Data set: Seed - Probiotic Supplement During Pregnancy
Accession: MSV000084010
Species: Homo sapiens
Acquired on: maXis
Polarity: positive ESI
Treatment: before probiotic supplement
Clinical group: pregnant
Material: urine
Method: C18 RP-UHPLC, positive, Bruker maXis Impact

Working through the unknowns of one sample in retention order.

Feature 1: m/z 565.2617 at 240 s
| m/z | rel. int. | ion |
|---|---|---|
| 199.0217 | 178 | C6H8NaO6+ |
| 217.0336 | 48 | C8H9O7+ |
| 387.2151 | 470 | C21H32NaO5+ |
| 388.2180 | 94 |  |
| 389.2307 | 999 | C21H34NaO5+ |
| 390.2347 | 249 |  |
| 391.2436 | 42 |  |
| 405.2254 | 35 |  |
| 563.2449 | 179 |  |
| 565.2614 | 259 | precursor |
Identity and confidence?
C27H42NaO11+; most likely C27H42O11 as [M+Na]+. No structure assigned.
Chance of each structure for C27H42O11 [M+Na]+: Cortolone-3-glucuronide, CC12CC(OC3OC(C(=O)O)C(O)C(O)C3O)CCC1CCC1C2C(=O)CC2(C)C1CCC2(O)C(O)CO 0.46 | CC12CCC(O)CC1CCC1C2C(O)CC2(C)C1CCC2(O)C(=O)COC1OC(C(=O)O)C(O)C(O)C1O 0.06 | CC12CCC(OC3OC(C(=O)O)C(O)C(O)C3O)CC1CCC1C2C(O)CC2(C)C1CCC2(O)C(=O)CO 0.04 | something else 0.44

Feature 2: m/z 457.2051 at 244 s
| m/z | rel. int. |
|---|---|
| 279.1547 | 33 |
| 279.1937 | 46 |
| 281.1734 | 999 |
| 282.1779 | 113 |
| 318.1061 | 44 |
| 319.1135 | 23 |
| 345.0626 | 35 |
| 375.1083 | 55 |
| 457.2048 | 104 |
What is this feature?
Reads as metal adduct ion.

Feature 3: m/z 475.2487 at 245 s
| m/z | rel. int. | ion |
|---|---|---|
| 85.0286 | 333 | C4H5O2+ |
| 122.0268 | 207 | C3H8NO2S+ |
| 130.0860 | 222 | C6H12NO2+ |
| 144.1021 | 289 | C7H14NO2+ |
| 151.1127 | 360 | C10H15O+ |
| 164.0376 | 284 | C5H10NO3S+ |
| 253.1431 | 838 | C14H21O4+ |
| 254.1479 | 213 |  |
| 397.0905 | 444 |  |
| 475.2477 | 999 | precursor |
Identity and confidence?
C22H39N2O7S+; most likely C22H38N2O7S as [M+H]+. No structure assigned.
Chance of each structure for C22H38N2O7S [M+H]+: CCCCCC=CC(CC(=O)OC(CC(=O)[O-])C[N+](C)(C)C)SCC(NC(C)=O)C(=O)O (in silico) 0.17 | something else 0.83

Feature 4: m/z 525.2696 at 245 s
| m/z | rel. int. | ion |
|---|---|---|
| 253.1984 | 301 |  |
| 255.2096 | 410 |  |
| 283.2078 | 280 |  |
| 295.2065 | 504 | C21H27O+ |
| 301.2174 | 999 | C20H29O2+ |
| 302.2205 | 190 |  |
| 313.2158 | 594 | C21H29O2+ |
| 314.2212 | 171 |  |
| 319.2286 | 227 |  |
| 331.2277 | 428 | C21H31O3+ |
Identity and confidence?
C27H41O10+; most likely C27H40O10 as [M+H]+. No structure assigned.
Chance of each structure for C27H40O10 [M+H]+: CC12CC(=O)C3C(CCC4CC(O)CCC43C)C1CCC2C(=O)COC1OC(C(=O)O)C(O)C(O)C1O 0.08 | CC12CC(=O)C3C(CCC4CC(OC5OC(C(=O)O)C(O)C(O)C5O)CCC43C)C1CCC2C(=O)CO 0.07 | CC12CCC(=O)CC1CCC1C2CCC2(C)C1CCC2(O)C(=O)COC1OC(C(=O)O)C(O)C(O)C1O (in silico) 0.03 | something else 0.82

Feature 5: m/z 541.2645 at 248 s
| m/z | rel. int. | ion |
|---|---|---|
| 149.1321 | 139 | C11H17+ |
| 243.1744 | 143 | C17H23O+ |
| 269.1907 | 117 | C19H25O+ |
| 271.2042 | 124 |  |
| 299.2019 | 132 | C20H27O2+ |
| 311.2015 | 311 | C21H27O2+ |
| 329.2122 | 999 | C21H29O3+ |
| 330.2154 | 232 |  |
| 347.2218 | 872 | C21H31O4+ |
| 348.2266 | 276 |  |
What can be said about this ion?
Tentatively CC12CCC(OC3OC(C(=O)O)C(O)C(O)C3O)CC1CCC1C2C(=O)CC2(C)C1CCC2(O)C(=O)CO or a related isomer (C27H40O11, [M+H]+). Likely class: Steroids and steroid derivatives.
Chance of each structure for C27H40O11 [M+H]+: CC12CCC(OC3OC(C(=O)O)C(O)C(O)C3O)CC1CCC1C2C(=O)CC2(C)C1CCC2(O)C(=O)CO 0.33 | CC12CCC(O)CC1CCC1C2C(=O)CC2(C)C1CCC2(O)C(=O)COC1OC(C(=O)O)C(O)C(O)C1O 0.23 | something else 0.44

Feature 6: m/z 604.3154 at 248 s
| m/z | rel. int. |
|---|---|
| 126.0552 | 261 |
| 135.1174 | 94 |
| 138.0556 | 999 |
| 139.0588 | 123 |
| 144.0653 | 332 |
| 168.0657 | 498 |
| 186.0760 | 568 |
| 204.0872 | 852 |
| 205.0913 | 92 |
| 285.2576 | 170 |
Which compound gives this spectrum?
By mass alone: 168.0657 C8H10NO3+, 144.0653 C6H10NO3+, 138.0556 C7H8NO2+, 135.1174 C10H15+, 126.0552 C6H8NO2+.

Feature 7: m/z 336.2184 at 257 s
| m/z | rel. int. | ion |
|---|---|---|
| 85.0280 | 999 | C4H5O2+ |
| 91.0541 | 125 | C7H7+ |
| 105.0697 | 165 | C8H9+ |
| 119.0857 | 128 | C9H11+ |
| 144.1016 | 155 | C7H14NO2+ |
| 147.1172 | 437 | C11H15+ |
| 157.0501 | 110 | C7H9O4+ |
| 175.1132 | 132 |  |
| 277.1446 | 173 | C16H21O4+ (loss of C3H9N) |
| 336.2154 | 238 | precursor |
Best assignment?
Tentatively the lipid CAR 12:4 (C19H29NO4, [M+H]+).

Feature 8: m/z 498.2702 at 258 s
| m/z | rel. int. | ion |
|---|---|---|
| 141.0180 | 429 | C6H5O4+ |
| 199.1491 | 153 | C15H19+ |
| 213.1633 | 358 | C16H21+ |
| 231.1751 | 254 | C16H23O+ |
| 251.1795 | 724 | C19H23+ |
| 269.1900 | 891 | C19H25O+ |
| 270.1948 | 212 |  |
| 287.2012 | 999 | C19H27O2+ |
| 288.2043 | 220 |  |
| 327.1918 | 243 |  |
Best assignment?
C25H40NO9+; most likely C25H36O9 as [M+NH4]+. No structure assigned.
Chance of each structure for C25H36O9 [M+NH4]+: 11-Oxo-androsterone glucuronide, CC12CC(=O)C3C(CCC4CC(OC5OC(C(=O)O)C(O)C(O)C5O)CCC43C)C1CCC2=O 0.10 | something else 0.90

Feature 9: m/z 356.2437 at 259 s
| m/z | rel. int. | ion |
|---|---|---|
| 85.0280 | 115 | C4H5O2+ |
| 93.0684 | 215 |  |
| 97.0649 | 108 | C6H9O+ |
| 107.0847 | 362 | C8H11+ |
| 109.1009 | 193 | C8H13+ |
| 135.1166 | 999 | C10H15+ |
| 136.1203 | 100 |  |
| 144.1024 | 221 | C7H14NO2+ |
| 153.1280 | 218 | C10H17O+ |
| 356.2439 | 866 | precursor |
Which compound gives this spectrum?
C19H34NO5+; most likely C19H33NO5 as [M+H]+. No structure assigned.

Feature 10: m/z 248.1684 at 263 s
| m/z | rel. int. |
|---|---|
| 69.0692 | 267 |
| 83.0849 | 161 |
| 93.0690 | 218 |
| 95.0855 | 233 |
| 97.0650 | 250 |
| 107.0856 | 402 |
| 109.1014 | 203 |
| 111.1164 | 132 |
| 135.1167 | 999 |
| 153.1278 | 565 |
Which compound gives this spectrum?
Formula candidates: C12H26NO2S+ 0.59. If C12H26NO2S+: fragment formulas: 153.1278 C10H17O+, 135.1167 C10H15+, 111.1164 C8H15+, 109.1014 C8H13+, 107.0856 C8H11+, 97.0650 C6H9O+, 95.0855 C7H11+, 83.0849 C6H11+, 69.0692 C5H9+.

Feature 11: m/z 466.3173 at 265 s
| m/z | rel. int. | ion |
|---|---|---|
| 135.0808 | 90 | C9H11O+ |
| 161.0968 | 274 | C11H13O+ |
| 161.1329 | 126 | C12H17+ |
| 163.1117 | 106 | C11H15O+ |
| 189.1280 | 195 | C13H17O+ |
| 253.1945 | 85 | C19H25+ |
| 271.2064 | 999 | C19H27O+ |
| 272.2094 | 218 |  |
| 289.2168 | 822 | C19H29O2+ |
| 290.2201 | 200 |  |
What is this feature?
Best ion formula, uncertain: C26H44NO6+.

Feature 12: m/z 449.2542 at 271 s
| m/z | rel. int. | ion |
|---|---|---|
| 95.0860 | 165 | C7H11+ |
| 119.0866 | 127 | C9H11+ |
| 133.1011 | 142 | C10H13+ |
| 135.1165 | 169 | C10H15+ |
| 137.1324 | 999 | C10H17+ |
| 161.1333 | 531 | C12H17+ |
| 179.1433 | 606 | C12H19O+ |
| 255.2115 | 315 | C19H27+ |
| 257.1585 | 283 |  |
| 275.1627 | 319 |  |
What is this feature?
C25H37O7+; most likely C25H36O7 as [M+H]+. No structure assigned.

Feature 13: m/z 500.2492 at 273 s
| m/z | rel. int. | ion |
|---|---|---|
| 141.0175 | 122 | C6H5O4+ |
| 142.9392 | 83 |  |
| 151.0759 | 999 | C9H11O2+ |
| 152.0774 | 114 |  |
| 162.1129 | 724 | C7H16NO3+ |
| 191.1078 | 339 | C12H15O2+ |
| 271.1696 | 83 | C18H23O2+ |
| 289.1792 | 344 | C18H25O3+ |
| 290.1826 | 91 |  |
| 329.1703 | 108 |  |
Annotation?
Best ion formula, uncertain: C24H38NO10+. A better scan would help confirm this.

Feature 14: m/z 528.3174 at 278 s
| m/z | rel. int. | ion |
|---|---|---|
| 141.0178 | 214 | C6H5O4+ |
| 165.0934 | 127 |  |
| 255.2115 | 153 | C19H27+ |
| 281.2271 | 607 | C21H29+ |
| 282.2314 | 213 |  |
| 299.2385 | 999 | C21H31O+ |
| 300.2405 | 231 |  |
| 301.1821 | 112 |  |
| 317.2491 | 154 | C21H33O2+ |
| 357.2403 | 325 |  |
What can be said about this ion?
C27H46NO9+; most likely C27H42O9 as [M+NH4]+. No structure assigned. A better scan would help confirm this.

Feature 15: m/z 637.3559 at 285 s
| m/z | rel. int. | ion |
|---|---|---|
| 199.0228 | 23 |  |
| 459.3435 | 20 |  |
| 461.3244 | 999 | C26H46NaO5+ |
| 462.3254 | 377 |  |
| 463.3303 | 65 |  |
| 479.3355 | 47 |  |
| 637.3576 | 266 | precursor |
What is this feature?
C32H54NaO11+; most likely C32H54O11 as [M+Na]+. No structure assigned. This ion alone may not settle the call.

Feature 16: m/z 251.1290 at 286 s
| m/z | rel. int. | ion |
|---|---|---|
| 93.0710 | 24 |  |
| 121.0306 | 54 |  |
| 135.0447 | 283 | C8H7O2+ |
| 136.0481 | 24 |  |
| 139.0389 | 336 | C7H7O3+ |
| 153.0553 | 536 | C8H9O3+ (loss of C6H10O) |
| 154.0567 | 50 |  |
| 209.1175 | 999 | C12H17O3+ (loss of C2H2O) |
| 210.1200 | 166 |  |
Annotation?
C14H19O4+; most likely C14H18O4 as [M+H]+. No structure assigned.

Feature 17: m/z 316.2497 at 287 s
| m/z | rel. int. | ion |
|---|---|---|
| 77.0055 | 58 |  |
| 85.0282 | 999 | C4H5O2+ |
| 86.0335 | 64 |  |
| 98.9760 | 88 |  |
| 105.0342 | 62 | C7H5O+ |
| 144.1043 | 62 |  |
| 149.0609 | 123 | C9H9O2+ |
| 172.9763 | 55 |  |
| 257.1765 | 158 |  |
| 316.2482 | 234 | precursor |
What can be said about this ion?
Composition C17H34NO4+; not identified further. A better scan would help confirm this.

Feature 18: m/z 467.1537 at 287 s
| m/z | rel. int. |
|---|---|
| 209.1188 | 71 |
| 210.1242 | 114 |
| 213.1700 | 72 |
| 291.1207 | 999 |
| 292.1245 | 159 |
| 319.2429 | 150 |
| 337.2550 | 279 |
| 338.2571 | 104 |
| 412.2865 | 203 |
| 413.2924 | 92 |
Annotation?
C20H28NaO11+; most likely C20H28O11 as [M+Na]+. No structure assigned.

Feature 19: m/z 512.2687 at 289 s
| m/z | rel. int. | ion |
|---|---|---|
| 133.1010 | 424 | C10H13+ |
| 145.1030 | 379 |  |
| 147.1178 | 426 | C11H15+ |
| 157.1010 | 399 | C12H13+ |
| 159.1172 | 455 | C12H15+ |
| 211.1466 | 400 |  |
| 255.2140 | 522 | C16H31S+ |
| 283.2426 | 391 | C21H31+ |
| 321.2590 | 999 | C24H33+ |
| 339.2684 | 804 | C24H35O+ |
Identity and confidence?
Best ion formula, uncertain: C26H42NO7S+.

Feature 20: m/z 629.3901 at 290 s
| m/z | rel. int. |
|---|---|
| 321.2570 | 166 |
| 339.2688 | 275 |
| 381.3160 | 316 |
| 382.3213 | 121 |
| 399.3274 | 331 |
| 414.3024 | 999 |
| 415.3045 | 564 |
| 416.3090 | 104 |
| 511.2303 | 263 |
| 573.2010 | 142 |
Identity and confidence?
Best ion formula, uncertain: C33H57O11+. A better scan would help confirm this.

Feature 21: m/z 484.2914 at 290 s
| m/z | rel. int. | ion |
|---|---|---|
| 141.0190 | 189 | C6H5O4+ |
| 145.1021 | 105 | C11H13+ |
| 147.1174 | 80 | C11H15+ |
| 159.1172 | 86 | C12H15+ |
| 173.1323 | 97 | C13H17+ |
| 199.1488 | 81 | C15H19+ |
| 215.1808 | 156 |  |
| 255.2121 | 999 | C19H27+ |
| 256.2150 | 192 |  |
| 273.2235 | 416 |  |
What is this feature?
[M+NH4]+ of C25H38O8; probably Androsterone glucuronide, CC12CCC3C(CCC4CC(OC5OC(C(=O)O)C(O)C(O)C5O)CCC43C)C1CCC2=O or a near isomer.
Chance of each structure for C25H38O8 [M+NH4]+: Androsterone glucuronide, CC12CCC3C(CCC4CC(OC5OC(C(=O)O)C(O)C(O)C5O)CCC43C)C1CCC2=O 0.75 | 5alpha-dihydrotestosterone 17-O-(beta-glucuronate), CC12CCC(=O)CC1CCC1C2CCC2(C)C(OC3OC(C(=O)O)C(O)C(O)C3O)CCC12 0.05 | something else 0.20

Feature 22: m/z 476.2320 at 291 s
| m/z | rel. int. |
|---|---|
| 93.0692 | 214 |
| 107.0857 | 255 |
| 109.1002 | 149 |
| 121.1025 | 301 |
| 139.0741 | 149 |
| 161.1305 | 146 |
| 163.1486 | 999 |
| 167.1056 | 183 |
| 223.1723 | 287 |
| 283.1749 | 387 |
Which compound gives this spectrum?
By mass alone: 163.1486 C12H19+, 107.0857 C8H11+.

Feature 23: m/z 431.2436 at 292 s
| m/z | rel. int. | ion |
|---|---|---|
| 133.1014 | 125 | C10H13+ |
| 145.1018 | 495 | C11H13+ |
| 147.1167 | 232 | C11H15+ |
| 159.1175 | 218 | C12H15+ |
| 161.1333 | 461 | C12H17+ |
| 173.1338 | 145 |  |
| 199.1490 | 113 | C15H19+ |
| 255.2118 | 999 | C19H27+ |
| 256.2154 | 249 |  |
| 431.2432 | 96 | precursor |
What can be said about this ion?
[M+H-2H2O]+ of C25H38O8; probably Androsterone glucuronide, CC12CCC3C(CCC4CC(OC5OC(C(=O)O)C(O)C(O)C5O)CCC43C)C1CCC2=O or a near isomer.
Chance of each structure for C25H38O8 [M+H-2H2O]+: Androsterone glucuronide, CC12CCC3C(CCC4CC(OC5OC(C(=O)O)C(O)C(O)C5O)CCC43C)C1CCC2=O 0.82 | 5alpha-dihydrotestosterone 17-O-(beta-glucuronate), CC12CCC(=O)CC1CCC1C2CCC2(C)C(OC3OC(C(=O)O)C(O)C(O)C3O)CCC12 0.06 | something else 0.12

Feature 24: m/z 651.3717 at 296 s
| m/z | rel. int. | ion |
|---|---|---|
| 383.3234 | 30 |  |
| 472.2996 | 54 |  |
| 473.3278 | 158 | C29H45O5+ |
| 474.3272 | 101 |  |
| 475.3401 | 999 | C27H48NaO5+ |
| 476.3431 | 385 |  |
| 477.3489 | 60 |  |
| 649.2800 | 28 |  |
| 649.3585 | 396 |  |
| 651.3745 | 401 | precursor |
Annotation?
C33H56NaO11+; most likely C33H56O11 as [M+Na]+. No structure assigned. A better scan would help confirm this.

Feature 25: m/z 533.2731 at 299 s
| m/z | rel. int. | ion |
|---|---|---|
| 163.0015 | 39 |  |
| 199.0225 | 134 | C6H8NaO6+ |
| 217.0342 | 26 |  |
| 357.2413 | 999 | C21H34NaO3+ |
| 358.2447 | 246 |  |
| 375.2502 | 21 |  |
| 399.2512 | 26 |  |
| 533.2698 | 185 | precursor |
Best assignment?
C27H42NaO9+; most likely C27H42O9 as [M+Na]+. No structure assigned.
Chance of each structure for C27H42O9 [M+Na]+: 17alpha-hydroxypregnanolone glucuronide, CC(=O)C1(O)CCC2C3CCC4CC(OC5OC(C(=O)O)C(O)C(O)C5O)CCC4(C)C3CCC21C 0.08 | CC12CCC(O)CC1CCC1C2CCC2(C)C(C(=O)COC3OC(C(=O)O)C(O)C(O)C3O)CCC12 0.06 | something else 0.86

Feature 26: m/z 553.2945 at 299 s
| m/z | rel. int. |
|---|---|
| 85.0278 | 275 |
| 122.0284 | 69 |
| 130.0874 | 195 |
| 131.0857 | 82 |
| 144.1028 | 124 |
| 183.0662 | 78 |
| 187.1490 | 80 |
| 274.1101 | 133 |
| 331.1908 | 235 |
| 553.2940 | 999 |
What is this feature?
By mass alone: 131.0857 C10H11+, 85.0278 C4H5O2+.

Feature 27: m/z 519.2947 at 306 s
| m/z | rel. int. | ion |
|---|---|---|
| 149.1324 | 56 | C11H17+ |
| 163.0009 | 177 | C6H4NaO4+ |
| 175.1495 | 53 |  |
| 181.0117 | 88 | C6H6NaO5+ |
| 189.1646 | 47 | C14H21+ |
| 199.0221 | 999 | C6H8NaO6+ |
| 200.0261 | 70 |  |
| 217.0325 | 200 | C6H10NaO7+ |
| 285.2594 | 80 |  |
| 519.2932 | 534 | precursor |
Annotation?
[M+Na]+ of C27H44O8; probably Pregnanediol glucuronide, CC(O)C1CCC2C3CCC4CC(OC5OC(C(=O)O)C(O)C(O)C5O)CCC4(C)C3CCC12C or a near isomer. Likely class: Steroids and steroid derivatives.
Chance of each structure for C27H44O8 [M+Na]+: Pregnanediol glucuronide, CC(O)C1CCC2C3CCC4CC(OC5OC(C(=O)O)C(O)C(O)C5O)CCC4(C)C3CCC12C 0.71 | something else 0.29

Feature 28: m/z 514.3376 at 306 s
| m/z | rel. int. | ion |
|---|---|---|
| 135.1176 | 133 | C10H15+ |
| 141.0185 | 195 | C6H5O4+ |
| 149.1334 | 137 | C11H17+ |
| 175.1488 | 212 | C13H19+ |
| 189.1655 | 220 |  |
| 199.0233 | 116 | C8H7O6+ |
| 203.1818 | 115 |  |
| 285.2591 | 999 | C21H33+ |
| 286.2627 | 259 |  |
| 337.2362 | 467 |  |
What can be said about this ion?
Tentatively Pregnanediol glucuronide, CC(O)C1CCC2C3CCC4CC(OC5OC(C(=O)O)C(O)C(O)C5O)CCC4(C)C3CCC12C or a related isomer (C27H44O8, [M+NH4]+).
Chance of each structure for C27H44O8 [M+NH4]+: Pregnanediol glucuronide, CC(O)C1CCC2C3CCC4CC(OC5OC(C(=O)O)C(O)C(O)C5O)CCC4(C)C3CCC12C 0.56 | CC(O)C1CCC2C3CCC4CC(OC5C(O)OC(C(=O)O)C(O)C5O)CCC4(C)C3CCC12C 0.04 | CC1CC2CC(OC3OC(C(=O)O)C(O)C(O)C3O)CCC2(C)C2CCC3(C)C(CCC3(C)O)C12 0.03 | CC(OC1OC(C(=O)O)C(O)C(O)C1O)C1CCC2C3CCC4CC(O)CCC4(C)C3CCC12C (in silico) 0.03 | something else 0.34

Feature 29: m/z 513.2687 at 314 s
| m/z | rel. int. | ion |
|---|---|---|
| 199.0228 | 158 |  |
| 257.2274 | 131 | C19H29+ |
| 271.1705 | 148 | C18H23O2+ |
| 283.2438 | 895 |  |
| 284.2476 | 255 |  |
| 301.2526 | 836 | C21H33O+ |
| 317.1774 | 215 |  |
| 337.2360 | 999 | C18H34NaO4+ |
| 338.2368 | 214 |  |
| 339.1554 | 131 |  |
Which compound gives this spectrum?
C24H42NaO10+; most likely C24H42O10 as [M+Na]+. No structure assigned. Likely class: Fatty Acyls. A better scan would help confirm this.
Chance of each structure for C24H42O10 [M+Na]+: 12-O-Glucuronoside-13-hydroxyoctadec-9Z-enoate, CCCCCC(OC1OC(C(=O)O)C(O)C(O)C1O)C(O)CC=CCCCCCCCC(=O)O 0.07 | 10-Hydroxy-octadec-12Z-enoate-9-glucuronide, CCCCCC=CCC(O)C(CCCCCCCC(=O)O)OC1OC(C(=O)O)C(O)C(O)C1O 0.06 | 9-Hydroxy-10-O-glucuronoside-12Z-octadecenoate, CCCCCC=CCC(OC1OC(C(=O)O)C(O)C(O)C1O)C(O)CCCCCCCC(=O)O 0.06 | 12-Hydroxy-13-O-glucuronoside-octadec-9Z-enoate, CCCCCC(O)C(CC=CCCCCCCCC(=O)O)OC1OC(C(=O)O)C(O)C(O)C1O 0.04 | something else 0.77

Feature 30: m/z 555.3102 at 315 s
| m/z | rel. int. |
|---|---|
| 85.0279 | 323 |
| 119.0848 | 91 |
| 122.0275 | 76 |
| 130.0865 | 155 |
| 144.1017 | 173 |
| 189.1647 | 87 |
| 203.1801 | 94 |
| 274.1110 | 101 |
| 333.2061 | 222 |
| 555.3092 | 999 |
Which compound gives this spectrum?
By mass alone: 130.0865 C6H12NO2+, 85.0279 C4H5O2+.
